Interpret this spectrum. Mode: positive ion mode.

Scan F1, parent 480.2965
peak(85.065, 18) <C5H9O+>
peak(93.070, 18) <C7H9+>
peak(99.044, 16) <C5H7O2+>
peak(107.086, 17) <C8H11+>
peak(109.065, 24) <C7H9O+>
peak(111.081, 17) <C7H11O+>
peak(123.080, 20)
peak(135.081, 21)
peak(149.097, 15)
peak(165.091, 100) <C10H13O2+>
peak(167.107, 22) <C10H15O2+>
peak(183.102, 19) <C10H15O3+>
peak(339.289, 16) <C21H39O3+>
peak(431.244, 23) <C25H35O6+ (CH7NO lost)>
Call: Best ion formula, uncertain: C26H42NO7+. Observed at 10.2 min.

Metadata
Source given for the study: environmental samples
Mass spectrometer: Q Exactive
Preparation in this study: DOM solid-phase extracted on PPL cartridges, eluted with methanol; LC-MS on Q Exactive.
Extract: PPL solid-phase extraction, methanol
Material: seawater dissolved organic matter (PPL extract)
Setting: water depth 25 m
Project: DOM - Patagonia Fjord
Repository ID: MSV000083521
